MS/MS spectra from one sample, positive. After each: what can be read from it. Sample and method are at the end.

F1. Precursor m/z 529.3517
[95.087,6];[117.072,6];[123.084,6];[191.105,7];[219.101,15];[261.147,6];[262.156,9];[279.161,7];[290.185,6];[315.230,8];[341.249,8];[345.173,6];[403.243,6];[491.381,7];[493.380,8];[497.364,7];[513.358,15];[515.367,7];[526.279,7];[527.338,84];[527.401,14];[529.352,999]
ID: Ion formula probably C30H50NaO6+. Eluted at 573 s.

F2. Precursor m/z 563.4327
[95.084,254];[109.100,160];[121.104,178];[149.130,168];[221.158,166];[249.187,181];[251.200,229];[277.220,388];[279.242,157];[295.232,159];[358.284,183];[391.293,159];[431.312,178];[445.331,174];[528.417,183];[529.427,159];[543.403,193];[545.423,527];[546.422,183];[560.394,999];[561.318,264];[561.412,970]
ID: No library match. No formula scored well. Precursor loses H2O to 545.423. Eluted at 567 s.

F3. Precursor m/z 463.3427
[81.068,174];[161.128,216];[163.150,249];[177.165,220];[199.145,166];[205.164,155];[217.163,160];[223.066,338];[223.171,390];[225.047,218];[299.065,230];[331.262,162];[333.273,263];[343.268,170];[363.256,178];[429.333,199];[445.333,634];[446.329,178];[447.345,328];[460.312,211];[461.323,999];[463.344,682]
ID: Ion formula probably C28H47O5+. Eluted at 565 s.

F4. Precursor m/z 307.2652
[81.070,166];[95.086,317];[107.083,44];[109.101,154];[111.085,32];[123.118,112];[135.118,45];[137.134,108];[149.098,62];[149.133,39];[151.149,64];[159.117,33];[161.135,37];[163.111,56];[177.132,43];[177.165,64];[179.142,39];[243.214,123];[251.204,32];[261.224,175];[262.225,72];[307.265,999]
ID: Likely formula C20H34O2 ([M+H]+, ion C20H35O2+). Likely class: Fatty Acyls. Eluted at 568 s.

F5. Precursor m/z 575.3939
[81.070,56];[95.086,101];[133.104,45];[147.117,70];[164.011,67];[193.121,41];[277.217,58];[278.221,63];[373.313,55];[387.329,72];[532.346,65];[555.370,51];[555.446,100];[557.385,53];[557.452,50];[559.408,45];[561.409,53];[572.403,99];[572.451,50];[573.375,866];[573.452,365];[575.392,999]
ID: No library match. No formula scored well. Small ions: 95.086 C7H11+, 81.070 C6H9+. Eluted at 565 s.

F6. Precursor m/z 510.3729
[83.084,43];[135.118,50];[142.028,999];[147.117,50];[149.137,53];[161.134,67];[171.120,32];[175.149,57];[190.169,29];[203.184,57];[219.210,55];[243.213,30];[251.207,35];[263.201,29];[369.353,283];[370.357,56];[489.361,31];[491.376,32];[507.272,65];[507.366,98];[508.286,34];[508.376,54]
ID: [M+H]+ of C29H52NO4P; probably CC(C)CCCC(C)C1CCC2C3CC=C4CC(OP(=O)(O)OCCN)CCC4(C)C3CCC12C or a near isomer. Likely class: Steroids and steroid derivatives. Eluted at 571 s.
Chance of each structure for C29H52NO4P [M+H]+: CC(C)CCCC(C)C1CCC2C3CC=C4CC(OP(=O)(O)OCCN)CCC4(C)C3CCC12C (0.34); not listed (0.66)

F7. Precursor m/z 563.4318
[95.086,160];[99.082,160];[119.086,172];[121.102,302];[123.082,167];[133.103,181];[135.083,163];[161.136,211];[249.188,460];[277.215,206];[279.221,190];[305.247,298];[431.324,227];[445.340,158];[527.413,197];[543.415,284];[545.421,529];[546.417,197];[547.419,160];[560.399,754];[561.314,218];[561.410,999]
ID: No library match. No formula scored well. Precursor loses H2O to 545.421, 2 H2O to 527.413. Small ions: 133.103 C10H13+, 121.102 C9H13+, 119.086 C9H11+. Eluted at 564 s.

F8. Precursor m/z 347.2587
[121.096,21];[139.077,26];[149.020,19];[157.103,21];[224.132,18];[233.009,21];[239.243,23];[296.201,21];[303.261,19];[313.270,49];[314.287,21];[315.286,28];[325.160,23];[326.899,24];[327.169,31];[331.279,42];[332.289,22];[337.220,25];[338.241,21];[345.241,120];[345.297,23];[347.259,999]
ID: Ion formula probably C22H35O3+. A better scan would help confirm this. Eluted at 571 s.

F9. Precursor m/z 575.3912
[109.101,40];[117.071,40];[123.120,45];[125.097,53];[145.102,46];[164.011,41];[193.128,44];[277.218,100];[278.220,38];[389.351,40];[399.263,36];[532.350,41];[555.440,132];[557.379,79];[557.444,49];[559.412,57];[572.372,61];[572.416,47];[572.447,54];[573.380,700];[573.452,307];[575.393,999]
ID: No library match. No formula scored well. Precursor loses H2O to 557.379. Small ions: 145.102 C11H13+, 117.071 C9H9+. Eluted at 561 s.

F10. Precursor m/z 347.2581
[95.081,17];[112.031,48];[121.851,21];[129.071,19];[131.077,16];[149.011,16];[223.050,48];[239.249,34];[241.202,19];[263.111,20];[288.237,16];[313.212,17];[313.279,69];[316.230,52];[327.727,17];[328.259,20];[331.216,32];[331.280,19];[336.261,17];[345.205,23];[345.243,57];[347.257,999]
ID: Ion formula probably C22H35O3+. A better scan would help confirm this. Eluted at 570 s.

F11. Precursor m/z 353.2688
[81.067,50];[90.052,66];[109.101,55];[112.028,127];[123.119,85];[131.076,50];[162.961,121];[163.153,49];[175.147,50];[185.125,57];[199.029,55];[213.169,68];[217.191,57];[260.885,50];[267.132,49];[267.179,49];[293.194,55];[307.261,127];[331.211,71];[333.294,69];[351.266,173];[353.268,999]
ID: Composition C19H38NaO4+; not identified further. Another ion of the same compound would help confirm this. Eluted at 572 s.

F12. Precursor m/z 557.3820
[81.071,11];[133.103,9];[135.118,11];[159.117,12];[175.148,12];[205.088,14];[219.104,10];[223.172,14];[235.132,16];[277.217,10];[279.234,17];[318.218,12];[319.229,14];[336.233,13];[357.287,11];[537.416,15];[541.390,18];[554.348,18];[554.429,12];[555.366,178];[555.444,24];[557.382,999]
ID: Ion formula probably C32H54NaO6+. A better scan would help confirm this. Eluted at 571 s.

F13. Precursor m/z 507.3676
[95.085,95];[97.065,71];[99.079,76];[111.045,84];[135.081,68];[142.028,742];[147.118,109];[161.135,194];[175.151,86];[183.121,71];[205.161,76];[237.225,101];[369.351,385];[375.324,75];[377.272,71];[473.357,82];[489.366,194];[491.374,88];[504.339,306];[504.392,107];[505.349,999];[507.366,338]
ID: Ion formula probably C30H51O6+. A better scan would help confirm this. Eluted at 573 s.

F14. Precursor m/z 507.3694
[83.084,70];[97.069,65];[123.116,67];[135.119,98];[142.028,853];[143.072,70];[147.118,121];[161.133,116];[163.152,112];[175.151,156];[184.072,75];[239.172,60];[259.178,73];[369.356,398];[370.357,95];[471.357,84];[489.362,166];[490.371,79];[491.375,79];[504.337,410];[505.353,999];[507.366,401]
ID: Ion formula probably C30H51O6+. Eluted at 572 s.
Chance of each structure for C30H50O6 [M+H]+: CC(C)C1(O)CCC2(C)CC(O)(C3CCC4C3(C)CCC3OC(C)(C)C(O)C(=O)C(O)C34C)CCC21 (0.15); not listed (0.85)

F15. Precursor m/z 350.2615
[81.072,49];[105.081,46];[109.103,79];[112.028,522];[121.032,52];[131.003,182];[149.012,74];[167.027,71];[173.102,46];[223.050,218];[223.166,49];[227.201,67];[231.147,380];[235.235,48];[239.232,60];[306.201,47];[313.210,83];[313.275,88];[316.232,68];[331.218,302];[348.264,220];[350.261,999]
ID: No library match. No formula scored well. Small ions: 109.103 C8H13+. Eluted at 567 s.

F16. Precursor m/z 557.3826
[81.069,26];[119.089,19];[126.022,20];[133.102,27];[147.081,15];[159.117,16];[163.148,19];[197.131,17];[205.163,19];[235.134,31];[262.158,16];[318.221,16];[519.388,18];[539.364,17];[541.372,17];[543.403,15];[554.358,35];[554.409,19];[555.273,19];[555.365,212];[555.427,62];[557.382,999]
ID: Ion formula probably C32H54NaO6+. A better scan would help confirm this. Eluted at 563 s.

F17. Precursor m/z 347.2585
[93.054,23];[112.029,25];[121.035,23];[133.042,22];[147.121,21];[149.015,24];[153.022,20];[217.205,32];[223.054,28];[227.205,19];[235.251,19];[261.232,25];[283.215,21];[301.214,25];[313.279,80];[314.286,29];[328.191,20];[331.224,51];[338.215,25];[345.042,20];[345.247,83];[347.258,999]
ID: Ion formula probably C22H35O3+. A better scan would help confirm this. Eluted at 572 s.

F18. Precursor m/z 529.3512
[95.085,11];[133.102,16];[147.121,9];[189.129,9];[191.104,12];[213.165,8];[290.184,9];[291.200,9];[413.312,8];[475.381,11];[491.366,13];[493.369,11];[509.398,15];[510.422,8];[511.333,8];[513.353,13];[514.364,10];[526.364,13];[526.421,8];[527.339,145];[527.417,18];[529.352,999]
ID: Ion formula probably C30H50NaO6+. Eluted at 571 s.

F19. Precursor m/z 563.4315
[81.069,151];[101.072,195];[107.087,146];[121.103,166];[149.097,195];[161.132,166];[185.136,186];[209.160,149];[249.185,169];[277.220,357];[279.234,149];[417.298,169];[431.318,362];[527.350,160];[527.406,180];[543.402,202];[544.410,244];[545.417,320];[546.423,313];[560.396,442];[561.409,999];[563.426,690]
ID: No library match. No formula scored well. Small ions: 121.103 C9H13+, 107.087 C8H11+, 101.072 C4H9N2O+. Eluted at 563 s.

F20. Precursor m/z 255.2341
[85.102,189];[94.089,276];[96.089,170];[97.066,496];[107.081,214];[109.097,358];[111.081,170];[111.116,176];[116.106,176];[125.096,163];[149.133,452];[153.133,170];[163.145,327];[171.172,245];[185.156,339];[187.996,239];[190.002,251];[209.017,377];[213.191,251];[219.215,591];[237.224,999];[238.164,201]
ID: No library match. No formula scored well. Precursor loses H2O to 237.224, 2 H2O to 219.215. Small ions: 97.066 C6H9O+, 85.102 C6H13+. Eluted at 570 s.

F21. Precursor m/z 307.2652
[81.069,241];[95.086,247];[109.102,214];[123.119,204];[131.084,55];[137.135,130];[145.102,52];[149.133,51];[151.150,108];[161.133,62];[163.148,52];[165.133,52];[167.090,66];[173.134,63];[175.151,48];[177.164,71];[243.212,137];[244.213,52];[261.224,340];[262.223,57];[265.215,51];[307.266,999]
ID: Likely formula C20H34O2 ([M+H]+, ion C20H35O2+). Likely class: Fatty Acyls. Eluted at 569 s.

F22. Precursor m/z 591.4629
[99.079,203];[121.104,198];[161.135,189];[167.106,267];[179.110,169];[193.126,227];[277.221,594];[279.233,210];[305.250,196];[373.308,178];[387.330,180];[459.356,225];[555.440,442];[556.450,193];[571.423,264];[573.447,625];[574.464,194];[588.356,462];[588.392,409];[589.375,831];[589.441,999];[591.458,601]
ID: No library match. No formula scored well. Precursor loses 2 H2O to 555.440. Eluted at 561 s.

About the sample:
Sample origin: Mus musculus
Mass spectrometer: maXis
Strain: C57Bl/6
Extract: ethanol-water (9:1)
Antibiotics: none
Health: obese, CD8KO
Method: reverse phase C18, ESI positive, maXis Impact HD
Treatment: high-fat diet
Genotype: Cd8a knockout
Time: 6 months
Material: feces
Title: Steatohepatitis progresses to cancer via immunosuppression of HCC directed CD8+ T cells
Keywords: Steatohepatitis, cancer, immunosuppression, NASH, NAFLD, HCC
